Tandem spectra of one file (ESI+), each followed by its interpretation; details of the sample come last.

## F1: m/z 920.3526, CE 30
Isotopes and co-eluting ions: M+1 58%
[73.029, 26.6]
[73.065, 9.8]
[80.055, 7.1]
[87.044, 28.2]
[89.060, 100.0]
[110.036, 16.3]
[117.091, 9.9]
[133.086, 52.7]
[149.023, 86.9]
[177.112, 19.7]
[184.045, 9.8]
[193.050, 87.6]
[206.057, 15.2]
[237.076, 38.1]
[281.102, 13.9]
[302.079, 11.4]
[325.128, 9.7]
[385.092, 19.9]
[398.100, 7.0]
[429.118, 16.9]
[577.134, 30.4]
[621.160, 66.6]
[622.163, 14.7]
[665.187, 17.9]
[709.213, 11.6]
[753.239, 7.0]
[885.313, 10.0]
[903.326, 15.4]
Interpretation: Best ion formula, uncertain: C44H58NO20+. (p = 0.68). Elutes at 747 s.
Peak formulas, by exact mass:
m/z 73.029 C3H5O2+
m/z 73.065 C4H9O+
m/z 87.044 C4H7O2+
m/z 89.060 C4H9O2+
m/z 110.036 C6H6O2+•
m/z 117.091 C6H13O2+
m/z 149.023 C8H5O3+
m/z 177.112 C8H17O4+
m/z 184.045 C4H10NO7+
m/z 193.050 C10H9O4+
m/z 206.057 C11H10O4+•
m/z 237.076 C12H13O5+
m/z 281.102 C14H17O6+
m/z 302.079 C16H14O6+•
m/z 325.128 C16H21O7+
m/z 385.092 C20H17O8+
m/z 429.118 C22H21O9+
m/z 903.326 C44H55O20+

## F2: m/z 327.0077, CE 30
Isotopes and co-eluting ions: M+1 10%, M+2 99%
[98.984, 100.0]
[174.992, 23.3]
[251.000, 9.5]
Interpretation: Best ion formula, uncertain: C9H19Cl3O4P+. (p = 0.80). Elutes at 752 s.
Chance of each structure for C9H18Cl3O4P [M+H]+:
0.19 Tris(2-chloropropyl) phosphate, CC(Cl)COP(=O)(OCC(C)Cl)OCC(C)Cl
0.17 Tris(1-chloro-2-propyl)phosphate, CC(CCl)OP(=O)(OC(C)CCl)OC(C)CCl
0.06 bis(1-chloropropan-2-yl) 2-chloropropyl phosphate, CC(Cl)COP(=O)(OC(C)CCl)OC(C)CCl
0.04 1-chloropropan-2-yl bis(2-chloropropyl) phosphate, CC(Cl)COP(=O)(OCC(C)Cl)OC(C)CCl
0.04 Tris(3-chloropropyl) phosphate, O=P(OCCCCl)(OCCCCl)OCCCCl
0.50 none of these

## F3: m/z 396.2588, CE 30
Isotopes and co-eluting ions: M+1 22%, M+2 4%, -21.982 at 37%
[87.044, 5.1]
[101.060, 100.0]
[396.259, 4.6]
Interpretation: Ion C18H38NO8+, likely [M+NH4]+ of C18H34O8; structure open. A better scan would help confirm this. (p = 0.75). Elutes at 751 s.
Peak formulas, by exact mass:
m/z 87.044 C4H7O2+
m/z 101.060 C5H9O2+
m/z 396.259 C18H38NO8+ precursor

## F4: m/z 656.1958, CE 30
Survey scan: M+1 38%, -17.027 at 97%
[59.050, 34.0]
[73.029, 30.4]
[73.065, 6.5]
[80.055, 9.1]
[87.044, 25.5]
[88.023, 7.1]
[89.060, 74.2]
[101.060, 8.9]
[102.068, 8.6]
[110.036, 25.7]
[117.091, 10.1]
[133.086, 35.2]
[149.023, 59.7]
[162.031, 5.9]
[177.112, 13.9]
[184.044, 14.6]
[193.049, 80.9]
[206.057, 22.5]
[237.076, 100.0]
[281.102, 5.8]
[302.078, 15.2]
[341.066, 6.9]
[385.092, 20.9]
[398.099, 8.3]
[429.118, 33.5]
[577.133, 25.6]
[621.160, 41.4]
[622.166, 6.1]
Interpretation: [M+NH4]+ of C32H30O14; a weak lead is O=C(OCCO)c1ccc(C(=O)OCCOC(=O)c2ccc(C(=O)OCCOC(=O)c3ccc(C(=O)OCCO)cc3)cc2)cc1 or something close to it. (p = 0.52). Elutes at 747 s.
Peak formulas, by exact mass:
m/z 59.050 C3H7O+
m/z 73.029 C3H5O2+
m/z 73.065 C4H9O+
m/z 87.044 C4H7O2+
m/z 89.060 C4H9O2+
m/z 101.060 C5H9O2+
m/z 110.036 C6H6O2+•
m/z 117.091 C6H13O2+
m/z 149.023 C8H5O3+
m/z 177.112 C8H17O4+
m/z 193.049 C10H9O4+
m/z 206.057 C11H10O4+•
m/z 237.076 C12H13O5+
m/z 281.102 C14H17O6+
m/z 302.078 C16H14O6+•
m/z 341.066 C18H13O7+
m/z 385.092 C20H17O8+
m/z 429.118 C22H21O9+
m/z 577.133 C30H25O12+
m/z 621.160 C32H29O13+
Chance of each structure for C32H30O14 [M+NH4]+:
0.41 O=C(OCCO)c1ccc(C(=O)OCCOC(=O)c2ccc(C(=O)OCCOC(=O)c3ccc(C(=O)OCCO)cc3)cc2)cc1
0.07 O=C(OCCO)c1cccc(C(=O)OCCOC(=O)c2ccc(C(=O)OCCOC(=O)c3cccc(C(=O)OCCO)c3)cc2)c1
0.52 none of these

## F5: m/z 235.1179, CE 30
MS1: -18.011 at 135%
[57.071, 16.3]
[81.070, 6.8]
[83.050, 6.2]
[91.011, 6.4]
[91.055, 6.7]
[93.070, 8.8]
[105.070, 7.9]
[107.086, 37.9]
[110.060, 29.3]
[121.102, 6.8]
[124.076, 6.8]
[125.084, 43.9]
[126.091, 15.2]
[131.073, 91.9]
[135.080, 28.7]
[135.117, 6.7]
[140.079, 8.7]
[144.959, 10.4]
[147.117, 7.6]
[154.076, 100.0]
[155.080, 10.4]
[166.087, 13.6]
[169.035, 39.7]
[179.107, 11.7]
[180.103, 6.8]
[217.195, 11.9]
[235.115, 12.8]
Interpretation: Best ion formula, uncertain: C10H19O6+. A better scan would help confirm this. Much of the strong signal is not assigned to this ion. Elutes at 749 s.

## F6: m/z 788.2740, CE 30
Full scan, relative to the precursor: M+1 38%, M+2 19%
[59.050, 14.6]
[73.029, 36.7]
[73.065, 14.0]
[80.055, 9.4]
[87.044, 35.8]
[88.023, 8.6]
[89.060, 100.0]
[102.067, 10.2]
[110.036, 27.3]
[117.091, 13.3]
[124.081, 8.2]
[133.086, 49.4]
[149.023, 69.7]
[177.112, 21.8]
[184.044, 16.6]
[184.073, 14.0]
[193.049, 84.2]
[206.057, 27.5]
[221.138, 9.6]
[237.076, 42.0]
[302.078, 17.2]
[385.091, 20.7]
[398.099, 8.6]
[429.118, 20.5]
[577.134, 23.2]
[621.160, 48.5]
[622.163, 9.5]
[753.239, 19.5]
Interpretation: Ion C38H46NO17+, likely [M+NH4]+ of C38H42O17; structure open. (p = 0.75). Elutes at 747 s.
Peak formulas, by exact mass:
m/z 59.050 C3H7O+
m/z 73.029 C3H5O2+
m/z 73.065 C4H9O+
m/z 87.044 C4H7O2+
m/z 89.060 C4H9O2+
m/z 110.036 C6H6O2+•
m/z 117.091 C6H13O2+
m/z 149.023 C8H5O3+
m/z 177.112 C8H17O4+
m/z 184.044 C4H10NO7+
m/z 184.073 C9H12O4+•
m/z 193.049 C10H9O4+
m/z 206.057 C11H10O4+•
m/z 221.138 C10H21O5+
m/z 237.076 C12H13O5+
m/z 302.078 C16H14O6+•
m/z 385.091 C20H17O8+
m/z 429.118 C22H21O9+
m/z 753.239 C38H41O16+

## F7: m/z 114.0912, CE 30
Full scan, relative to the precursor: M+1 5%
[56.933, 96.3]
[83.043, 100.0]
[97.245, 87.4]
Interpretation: Best ion formula, uncertain: C6H12NO+. A better scan would help confirm this. Much of the strong signal is not assigned to this ion. Elutes at 753 s.

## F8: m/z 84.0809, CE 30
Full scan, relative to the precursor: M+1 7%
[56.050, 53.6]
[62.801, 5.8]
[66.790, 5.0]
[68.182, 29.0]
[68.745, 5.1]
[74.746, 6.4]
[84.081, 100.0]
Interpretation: Composition C5H10N+; not identified further. A better scan would help confirm this. (p = 0.98). Elutes at 753 s.
Peak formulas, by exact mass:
m/z 56.050 C3H6N+
m/z 84.081 C5H10N+ precursor
Chance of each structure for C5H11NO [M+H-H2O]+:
0.16 Prolinol, OCC1CCCN1
0.84 none of these

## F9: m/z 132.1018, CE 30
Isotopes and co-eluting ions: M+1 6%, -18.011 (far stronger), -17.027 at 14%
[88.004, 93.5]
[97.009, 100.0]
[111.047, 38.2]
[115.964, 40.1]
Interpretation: Composition C6H14NO2+; not identified further. Much of the strong signal is not assigned to this ion. Elutes at 753 s.

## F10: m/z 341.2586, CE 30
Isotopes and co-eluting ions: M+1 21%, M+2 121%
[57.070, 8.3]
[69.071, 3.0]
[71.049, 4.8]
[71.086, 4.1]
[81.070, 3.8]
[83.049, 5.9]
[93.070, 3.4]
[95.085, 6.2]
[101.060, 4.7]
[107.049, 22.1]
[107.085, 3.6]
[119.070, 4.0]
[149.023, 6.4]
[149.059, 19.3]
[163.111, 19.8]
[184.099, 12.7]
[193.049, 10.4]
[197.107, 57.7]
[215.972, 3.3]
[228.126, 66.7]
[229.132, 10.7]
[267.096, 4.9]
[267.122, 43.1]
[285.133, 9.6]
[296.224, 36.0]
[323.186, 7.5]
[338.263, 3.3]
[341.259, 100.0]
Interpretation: Ion C22H33N2O+, likely [M+H]+ of C22H32N2O; structure open. A better scan would help confirm this. (p = 0.82). Elutes at 750 s.
Peak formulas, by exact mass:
m/z 57.070 C4H9+
m/z 69.071 C5H9+
m/z 71.049 C4H7O+
m/z 71.086 C5H11+
m/z 81.070 C6H9+
m/z 83.049 C5H7O+
m/z 93.070 C7H9+
m/z 95.085 C7H11+
m/z 107.049 C7H7O+
m/z 107.085 C8H11+
m/z 163.111 C11H15O+
m/z 184.099 C12H12N2+•
m/z 197.107 C13H13N2+
m/z 228.126 C14H16N2O+•
m/z 296.224 C20H28N2+•
m/z 341.259 C22H33N2O+ precursor

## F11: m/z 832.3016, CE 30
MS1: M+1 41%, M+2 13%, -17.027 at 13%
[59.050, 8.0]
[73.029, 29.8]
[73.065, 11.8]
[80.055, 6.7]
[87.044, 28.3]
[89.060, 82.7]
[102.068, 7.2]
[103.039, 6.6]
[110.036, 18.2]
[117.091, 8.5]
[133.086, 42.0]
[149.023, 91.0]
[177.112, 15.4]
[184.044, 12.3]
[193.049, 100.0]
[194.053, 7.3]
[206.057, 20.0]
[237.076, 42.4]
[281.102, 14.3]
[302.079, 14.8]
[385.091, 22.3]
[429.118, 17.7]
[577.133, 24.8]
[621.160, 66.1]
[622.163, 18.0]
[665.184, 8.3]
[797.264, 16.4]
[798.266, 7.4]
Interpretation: Best ion formula, uncertain: C40H50NO18+. (p = 0.68). Elutes at 747 s.
Peak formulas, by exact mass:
m/z 59.050 C3H7O+
m/z 73.029 C3H5O2+
m/z 73.065 C4H9O+
m/z 87.044 C4H7O2+
m/z 89.060 C4H9O2+
m/z 103.039 C4H7O3+
m/z 110.036 C6H6O2+•
m/z 117.091 C6H13O2+
m/z 149.023 C8H5O3+
m/z 177.112 C8H17O4+
m/z 193.049 C10H9O4+
m/z 206.057 C11H10O4+•
m/z 237.076 C12H13O5+
m/z 281.102 C14H17O6+
m/z 302.079 C16H14O6+•
m/z 385.091 C20H17O8+
m/z 429.118 C22H21O9+
m/z 797.264 C40H45O17+
Chance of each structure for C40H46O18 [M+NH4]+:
0.14 O=C(OCCOCCO)c1ccc(C(=O)OCCOCCOC(=O)c2ccc(C(=O)OCCOCCOC(=O)c3ccc(C(=O)OCCOCCO)cc3)cc2)cc1
0.03 O=C(OCCOCCOCCO)c1ccc(C(=O)OCCOC(=O)c2ccc(C(=O)OCCOC(=O)c3ccc(C(=O)OCCOCCOCCO)cc3)cc2)cc1 (in silico)
0.83 none of these

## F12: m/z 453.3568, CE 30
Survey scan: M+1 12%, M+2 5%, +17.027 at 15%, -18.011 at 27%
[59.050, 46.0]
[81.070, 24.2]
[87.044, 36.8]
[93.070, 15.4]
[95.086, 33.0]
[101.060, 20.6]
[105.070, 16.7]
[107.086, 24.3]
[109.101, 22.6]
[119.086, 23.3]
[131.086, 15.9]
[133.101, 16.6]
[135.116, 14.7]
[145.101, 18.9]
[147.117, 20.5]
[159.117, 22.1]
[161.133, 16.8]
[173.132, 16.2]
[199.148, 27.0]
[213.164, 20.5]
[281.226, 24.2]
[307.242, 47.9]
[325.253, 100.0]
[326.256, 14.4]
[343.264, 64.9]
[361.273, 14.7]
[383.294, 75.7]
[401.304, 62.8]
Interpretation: Ion C27H49O5+, likely [M+H]+ of C27H48O5; structure open. Class: Steroids and steroid derivatives. (p = 0.96). Elutes at 749 s.
Peak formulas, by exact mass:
m/z 59.050 C3H7O+
m/z 81.070 C6H9+
m/z 87.044 C4H7O2+
m/z 93.070 C7H9+
m/z 95.086 C7H11+
m/z 101.060 C5H9O2+
m/z 105.070 C8H9+
m/z 107.086 C8H11+
m/z 109.101 C8H13+
m/z 119.086 C9H11+
m/z 131.086 C10H11+
m/z 135.116 C10H15+
m/z 145.101 C11H13+
m/z 147.117 C11H15+
m/z 159.117 C12H15+
m/z 161.133 C12H17+
m/z 173.132 C13H17+
m/z 199.148 C15H19+
m/z 213.164 C16H21+
m/z 383.294 C26H39O2+
m/z 401.304 C26H41O3+
Chance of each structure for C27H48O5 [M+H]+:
0.49 5b-Cholestane-3a,7a,12a,23R,25-pentol, CC(CC(O)CC(C)(C)O)C1CCC2C3C(O)CC4CC(O)CCC4(C)C3CC(O)C12C
0.51 none of these

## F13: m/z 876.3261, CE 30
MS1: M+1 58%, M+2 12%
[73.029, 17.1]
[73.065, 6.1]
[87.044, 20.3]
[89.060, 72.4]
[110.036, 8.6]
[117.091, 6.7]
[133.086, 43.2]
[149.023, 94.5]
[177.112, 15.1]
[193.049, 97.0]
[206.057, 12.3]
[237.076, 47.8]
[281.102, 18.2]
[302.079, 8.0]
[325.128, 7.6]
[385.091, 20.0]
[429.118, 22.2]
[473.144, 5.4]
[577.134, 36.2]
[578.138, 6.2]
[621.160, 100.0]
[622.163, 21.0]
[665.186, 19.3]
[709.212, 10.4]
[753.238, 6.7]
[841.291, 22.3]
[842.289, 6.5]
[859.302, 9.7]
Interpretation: Ion C42H54NO19+, likely [M+NH4]+ of C42H50O19; structure open. (p = 0.79). Elutes at 747 s.
Peak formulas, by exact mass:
m/z 73.029 C3H5O2+
m/z 73.065 C4H9O+
m/z 87.044 C4H7O2+
m/z 89.060 C4H9O2+
m/z 117.091 C6H13O2+
m/z 149.023 C8H5O3+
m/z 177.112 C8H17O4+
m/z 193.049 C10H9O4+
m/z 206.057 C11H10O4+•
m/z 237.076 C12H13O5+
m/z 281.102 C14H17O6+
m/z 325.128 C16H21O7+
m/z 385.091 C20H17O8+
m/z 429.118 C22H21O9+
m/z 473.144 C24H25O10+
m/z 841.291 C42H49O18+
m/z 842.289 C41H48NO18+
m/z 859.302 C42H51O19+
Chance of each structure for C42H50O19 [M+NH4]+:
0.17 O=C(OCCOCCO)c1ccc(C(=O)OCCOCCOC(=O)c2ccc(C(=O)OCCOCCOC(=O)c3ccc(C(=O)OCCOCCOCCO)cc3)cc2)cc1 (in silico)
0.83 none of these

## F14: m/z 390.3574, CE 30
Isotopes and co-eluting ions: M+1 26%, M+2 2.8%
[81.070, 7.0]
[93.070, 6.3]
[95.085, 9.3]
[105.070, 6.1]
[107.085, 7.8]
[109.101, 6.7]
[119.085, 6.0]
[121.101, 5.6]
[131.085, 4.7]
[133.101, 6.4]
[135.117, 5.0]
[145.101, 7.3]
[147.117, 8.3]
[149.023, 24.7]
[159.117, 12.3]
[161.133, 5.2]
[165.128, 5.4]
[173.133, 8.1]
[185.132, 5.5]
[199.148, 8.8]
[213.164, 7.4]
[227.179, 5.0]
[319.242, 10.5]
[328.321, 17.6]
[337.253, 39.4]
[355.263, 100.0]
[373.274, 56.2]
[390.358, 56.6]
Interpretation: Composition C22H48NO4+; not identified further. A better scan would help confirm this. Much of the strong signal is not assigned to this ion. Elutes at 756 s.

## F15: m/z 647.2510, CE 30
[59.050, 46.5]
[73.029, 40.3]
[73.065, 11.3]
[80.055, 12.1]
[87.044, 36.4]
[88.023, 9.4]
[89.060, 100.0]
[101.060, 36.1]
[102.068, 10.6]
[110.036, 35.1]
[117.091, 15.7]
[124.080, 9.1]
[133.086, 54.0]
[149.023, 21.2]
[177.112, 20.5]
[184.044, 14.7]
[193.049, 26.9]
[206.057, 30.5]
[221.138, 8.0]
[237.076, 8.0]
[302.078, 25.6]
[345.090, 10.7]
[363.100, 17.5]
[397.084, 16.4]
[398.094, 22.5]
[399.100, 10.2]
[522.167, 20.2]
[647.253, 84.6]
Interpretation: Formula candidates: C24H43N2O18+ (93% of fragment height). Fragments with one fitting formula: 117.091 C6H13O2+, 101.060 C5H9O2+, 89.060 C4H9O2+, 87.044 C4H7O2+, 73.065 C4H9O+, 73.029 C3H5O2+, 59.050 C3H7O+. Often a marker: 89.060 (polyethylene glycol unit); isomers are possible. The spectrum may be mixed. Elutes at 748 s.

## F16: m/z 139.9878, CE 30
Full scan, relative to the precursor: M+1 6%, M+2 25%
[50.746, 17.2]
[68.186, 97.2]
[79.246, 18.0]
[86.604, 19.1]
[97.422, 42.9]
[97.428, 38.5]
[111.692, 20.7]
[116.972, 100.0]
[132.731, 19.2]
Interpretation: Reads as inorganic or metal-containing ion. A better scan would help confirm this. (p = 0.78). Elutes at 756 s.

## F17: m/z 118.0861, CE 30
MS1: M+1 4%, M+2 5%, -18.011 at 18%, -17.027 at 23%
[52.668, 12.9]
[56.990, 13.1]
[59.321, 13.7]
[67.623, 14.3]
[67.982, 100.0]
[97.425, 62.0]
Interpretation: Best ion formula, uncertain: C5H12NO2+. A better scan would help confirm this. Much of the strong signal is not assigned to this ion. Elutes at 752 s.

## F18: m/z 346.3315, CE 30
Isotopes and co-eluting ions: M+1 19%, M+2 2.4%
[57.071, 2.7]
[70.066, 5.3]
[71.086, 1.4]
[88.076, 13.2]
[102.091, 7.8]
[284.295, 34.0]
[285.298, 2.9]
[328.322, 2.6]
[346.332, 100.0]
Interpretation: [M+H]+ of C20H43NO3; a weak lead is 2-[2-(2-hydroxyethoxy)ethyl-tetradecylamino]ethanol, CCCCCCCCCCCCCCN(CCO)CCOCCO or something close to it. (p = 0.54). Elutes at 754 s.
Peak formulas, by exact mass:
m/z 57.071 C4H9+
m/z 70.066 C4H8N+
m/z 71.086 C5H11+
m/z 88.076 C4H10NO+
m/z 102.091 C5H12NO+
m/z 284.295 C18H38NO+
m/z 328.322 C20H42NO2+
m/z 346.332 C20H44NO3+ precursor
Chance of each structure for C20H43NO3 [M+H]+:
0.54 2-[2-(2-hydroxyethoxy)ethyl-tetradecylamino]ethanol, CCCCCCCCCCCCCCN(CCO)CCOCCO
0.46 none of these

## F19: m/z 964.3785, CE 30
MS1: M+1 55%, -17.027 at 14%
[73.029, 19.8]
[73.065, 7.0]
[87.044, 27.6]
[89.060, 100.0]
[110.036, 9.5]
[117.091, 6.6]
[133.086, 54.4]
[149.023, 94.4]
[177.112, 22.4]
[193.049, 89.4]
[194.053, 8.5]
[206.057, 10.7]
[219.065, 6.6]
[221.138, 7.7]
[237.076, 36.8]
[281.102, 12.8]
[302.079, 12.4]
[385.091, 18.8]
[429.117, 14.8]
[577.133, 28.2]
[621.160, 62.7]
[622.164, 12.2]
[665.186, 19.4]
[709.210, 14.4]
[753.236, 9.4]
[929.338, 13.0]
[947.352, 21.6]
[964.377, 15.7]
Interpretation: Ion C46H62NO21+, likely [M+NH4]+ of C46H58O21; structure open. (p = 0.74). Elutes at 747 s.
Peak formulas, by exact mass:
m/z 73.029 C3H5O2+
m/z 73.065 C4H9O+
m/z 87.044 C4H7O2+
m/z 89.060 C4H9O2+
m/z 117.091 C6H13O2+
m/z 149.023 C8H5O3+
m/z 177.112 C8H17O4+
m/z 193.049 C10H9O4+
m/z 206.057 C11H10O4+•
m/z 219.065 C12H11O4+
m/z 221.138 C10H21O5+
m/z 237.076 C12H13O5+
m/z 281.102 C14H17O6+
m/z 302.079 C16H14O6+•
m/z 385.091 C20H17O8+
m/z 429.117 C22H21O9+
m/z 947.352 C46H59O21+
m/z 964.377 C46H62NO21+ precursor
Chance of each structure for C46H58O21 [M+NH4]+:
0.06 O=C(OCCOCCOCCO)c1ccc(C(=O)OCCOCCOC(=O)c2ccc(C(=O)OCCOCCOC(=O)c3ccc(C(=O)OCCOCCOCCOCCO)cc3)cc2)cc1 (in silico)
0.06 O=C(OCCOCCO)c1ccc(C(=O)OCCOCCOC(=O)c2ccc(C(=O)OCCOCCOC(=O)c3ccc(C(=O)OCCOCCOCCOCCOCCO)cc3)cc2)cc1 (in silico)
0.88 none of these

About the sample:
Instrument: Thermo Scientific Q Exactive Plus
